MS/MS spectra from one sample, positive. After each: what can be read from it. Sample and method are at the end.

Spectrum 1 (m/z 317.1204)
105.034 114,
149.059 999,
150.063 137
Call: Ion C14H21O8+, likely [M+H]+ of C14H20O8; structure open. Estimated probability 0.82. RT = 1.3 min.
Assigned peaks: 105.034: C7H5O+; 149.059: C9H9O2+

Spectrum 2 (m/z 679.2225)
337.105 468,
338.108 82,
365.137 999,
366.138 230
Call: Tentative formulas, best first: C32H39O16+, score 0.56; C30H40NaO16+, score 0.26. Top candidate: [M+H]+ of C32H38O16. Under C32H39O16+: peaks explained: 365.137 C22H21O5+, 337.105 C20H17O5+. RT = 1.7 min

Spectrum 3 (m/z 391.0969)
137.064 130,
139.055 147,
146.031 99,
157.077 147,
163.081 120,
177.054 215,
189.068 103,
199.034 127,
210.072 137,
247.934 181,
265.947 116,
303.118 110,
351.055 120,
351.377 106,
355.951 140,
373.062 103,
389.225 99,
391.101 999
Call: Tentative composition C17H20NaO9+. Another ion of the same compound would help confirm this. RT = 2.5 min

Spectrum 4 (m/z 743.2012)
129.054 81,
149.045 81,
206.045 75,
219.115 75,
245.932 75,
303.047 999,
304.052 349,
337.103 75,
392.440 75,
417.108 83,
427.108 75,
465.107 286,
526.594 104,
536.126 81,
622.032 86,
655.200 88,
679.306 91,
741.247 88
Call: Ion formula C32H39O20+; adduct and structure open. RT = 2.6 min

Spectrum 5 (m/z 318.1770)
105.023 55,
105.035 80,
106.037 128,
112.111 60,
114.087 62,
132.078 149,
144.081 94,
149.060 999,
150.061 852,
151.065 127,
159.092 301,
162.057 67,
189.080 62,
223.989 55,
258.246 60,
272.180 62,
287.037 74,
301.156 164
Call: Fragments with one fitting formula: 112.111 C7H14N+. RT = 2.6 min

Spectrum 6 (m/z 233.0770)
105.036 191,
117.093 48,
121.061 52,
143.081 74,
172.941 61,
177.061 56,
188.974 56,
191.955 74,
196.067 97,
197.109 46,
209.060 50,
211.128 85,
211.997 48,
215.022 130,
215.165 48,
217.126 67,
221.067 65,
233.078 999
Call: Tentative composition C11H14NaO4+. Another ion of the same compound would help confirm this. RT = 3.0 min

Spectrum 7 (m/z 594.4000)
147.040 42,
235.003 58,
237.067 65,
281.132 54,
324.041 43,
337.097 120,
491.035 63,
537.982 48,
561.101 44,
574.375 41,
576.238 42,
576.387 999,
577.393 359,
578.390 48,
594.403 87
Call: Tentative composition C33H56NO8+. Estimated probability 0.57. RT = 3.0 min.
Assigned peaks: 281.132: C22H17+; 576.387: C33H54NO7+; 594.403: C33H56NO8+ precursor

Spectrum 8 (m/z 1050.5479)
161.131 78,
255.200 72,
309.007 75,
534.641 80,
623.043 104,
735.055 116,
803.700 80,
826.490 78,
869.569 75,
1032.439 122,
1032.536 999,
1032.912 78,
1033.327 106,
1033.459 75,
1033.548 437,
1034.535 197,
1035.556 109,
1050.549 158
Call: Tentative composition C50H84NO22+. Estimated probability 0.55. RT = 3.0 min.
Assigned peaks: 161.131: C12H17+; 309.007: C9H9O12+; 826.490: C43H72NO14+; 869.569: C47H81O14+; 1032.536: C50H82NO21+; 1050.549: C50H84NO22+ precursor

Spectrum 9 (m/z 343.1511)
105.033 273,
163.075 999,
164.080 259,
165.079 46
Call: Tentative formulas, best first: C15H23N2O7+, score 0.09. RT = 3.8 min

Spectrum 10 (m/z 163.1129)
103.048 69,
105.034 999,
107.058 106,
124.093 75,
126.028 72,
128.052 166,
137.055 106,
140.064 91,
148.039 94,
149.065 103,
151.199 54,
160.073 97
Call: Tentative formulas, best first: C11H15O+, score 0.09. RT = 3.8 min

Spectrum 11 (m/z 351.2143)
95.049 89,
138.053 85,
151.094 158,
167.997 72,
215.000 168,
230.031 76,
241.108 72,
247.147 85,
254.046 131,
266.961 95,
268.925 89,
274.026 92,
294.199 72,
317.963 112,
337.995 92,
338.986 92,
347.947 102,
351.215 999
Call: Tentative composition C20H31O5+. A better scan would help confirm this. RT = 4.7 min

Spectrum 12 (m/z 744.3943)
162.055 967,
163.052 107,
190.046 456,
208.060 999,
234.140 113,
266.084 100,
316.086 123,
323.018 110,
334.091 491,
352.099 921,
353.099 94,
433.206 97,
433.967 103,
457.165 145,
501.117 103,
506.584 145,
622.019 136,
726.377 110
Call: Tentative formulas, best first: C33H63NO15P+, score 0.13. RT = 4.8 min

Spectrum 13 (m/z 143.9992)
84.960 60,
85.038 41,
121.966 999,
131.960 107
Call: Reads as inorganic or metal-containing ion. Estimated probability 0.80. RT = 6.1 min

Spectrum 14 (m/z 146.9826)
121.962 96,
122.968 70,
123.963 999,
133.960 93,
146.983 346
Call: Reads as inorganic or metal-containing ion. Estimated probability 0.80. RT = 6.1 min

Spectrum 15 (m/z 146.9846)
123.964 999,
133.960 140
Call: Reads as inorganic or metal-containing ion. Estimated probability 0.80. RT = 6.9 min

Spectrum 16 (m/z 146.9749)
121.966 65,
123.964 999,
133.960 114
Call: Reads as inorganic or metal-containing ion. Estimated probability 0.80. RT = 7.1 min

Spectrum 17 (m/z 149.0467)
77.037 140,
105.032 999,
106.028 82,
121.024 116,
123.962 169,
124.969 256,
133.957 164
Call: Tentative formulas, best first: C6H5N4O+, score 0.40. RT = 7.3 min

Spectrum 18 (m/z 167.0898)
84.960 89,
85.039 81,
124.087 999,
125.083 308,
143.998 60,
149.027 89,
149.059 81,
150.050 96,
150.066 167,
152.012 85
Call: Tentative composition C9H12NO2+. The selected precursor is its M+1 isotope peak. Estimated probability 0.76. RT = 7.3 min

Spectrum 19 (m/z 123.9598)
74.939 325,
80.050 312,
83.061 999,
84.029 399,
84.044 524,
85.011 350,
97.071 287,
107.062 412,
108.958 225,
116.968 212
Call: Unknown. RT = 7.4 min

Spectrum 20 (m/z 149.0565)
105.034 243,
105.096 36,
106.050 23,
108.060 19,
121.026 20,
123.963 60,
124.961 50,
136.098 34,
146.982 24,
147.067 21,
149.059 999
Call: Fragments with one fitting formula: 106.050 C3H8NO3+. RT = 7.5 min

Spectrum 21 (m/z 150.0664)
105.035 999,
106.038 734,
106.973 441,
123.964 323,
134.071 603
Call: Tentative composition C6H13O2S+. The selected precursor is its M+1 isotope peak. RT = 7.6 min

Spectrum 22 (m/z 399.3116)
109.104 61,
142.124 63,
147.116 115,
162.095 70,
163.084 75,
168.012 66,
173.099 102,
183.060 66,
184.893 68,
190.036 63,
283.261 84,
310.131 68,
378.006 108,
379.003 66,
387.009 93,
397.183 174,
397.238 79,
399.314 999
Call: Fragments with one fitting formula: 142.124 C8H16NO+. RT = 8.2 min

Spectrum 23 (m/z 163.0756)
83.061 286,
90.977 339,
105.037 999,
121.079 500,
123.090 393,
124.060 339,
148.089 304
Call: Tentative composition C10H11O2+. RT = 8.4 min

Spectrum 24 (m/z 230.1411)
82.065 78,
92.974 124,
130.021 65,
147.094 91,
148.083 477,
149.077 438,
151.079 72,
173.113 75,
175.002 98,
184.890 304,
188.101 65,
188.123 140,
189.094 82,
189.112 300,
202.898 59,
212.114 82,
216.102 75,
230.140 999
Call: Fragments with one fitting formula: 82.065 C5H8N+. RT = 8.6 min

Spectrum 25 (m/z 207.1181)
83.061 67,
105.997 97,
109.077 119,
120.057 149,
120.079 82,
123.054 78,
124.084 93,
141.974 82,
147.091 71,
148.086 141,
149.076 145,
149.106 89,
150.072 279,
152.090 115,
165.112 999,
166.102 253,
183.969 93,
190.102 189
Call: Unknown. RT = 8.6 min

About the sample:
Sample origin: Homo sapiens
Instrument: impact
Extract: ethanol-water (9:1)
Method: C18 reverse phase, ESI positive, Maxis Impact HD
Material: feces
Time: day 2
Clinical group: healthy
Dataset: Malawi Legume Study
Keywords: Stool, metabolomics
